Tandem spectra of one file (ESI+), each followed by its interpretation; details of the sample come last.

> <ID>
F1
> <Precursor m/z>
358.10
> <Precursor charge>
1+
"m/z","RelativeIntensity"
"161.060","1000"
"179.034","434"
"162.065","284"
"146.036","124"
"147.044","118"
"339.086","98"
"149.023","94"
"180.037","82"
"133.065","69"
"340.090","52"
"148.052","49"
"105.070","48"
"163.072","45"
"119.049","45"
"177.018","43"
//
C19H17O7+; most likely C19H16O7 as [M+H]+. No structure assigned. The selected precursor is its M+1 isotope peak. RT 2.9 min.

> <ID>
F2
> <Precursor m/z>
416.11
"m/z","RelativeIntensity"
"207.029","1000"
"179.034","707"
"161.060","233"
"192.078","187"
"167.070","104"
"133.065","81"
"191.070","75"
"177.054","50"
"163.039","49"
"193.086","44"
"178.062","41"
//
Unknown. RT 3.0 min.

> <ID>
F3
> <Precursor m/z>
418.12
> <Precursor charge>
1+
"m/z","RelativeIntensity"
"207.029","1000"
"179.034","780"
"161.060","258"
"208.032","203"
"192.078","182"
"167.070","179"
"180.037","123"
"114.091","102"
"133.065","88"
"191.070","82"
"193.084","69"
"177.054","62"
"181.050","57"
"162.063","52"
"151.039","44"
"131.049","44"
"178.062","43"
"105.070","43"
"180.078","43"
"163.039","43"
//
Tentative composition C21H21O9+. The selected precursor is its M+1 isotope peak. RT 3.0 min.

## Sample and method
Organism: Euphorbiaceae
MS platform: Q-Exactive Plus
Preparation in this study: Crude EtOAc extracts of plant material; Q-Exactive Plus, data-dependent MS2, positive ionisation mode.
Method: Q-Exactive Plus, ddMS2, positive mode
Extract: ethyl acetate
Setting: New Caledonia
Material: plant crude extract
Data set: New Caledonian Euphorbiaceae part1
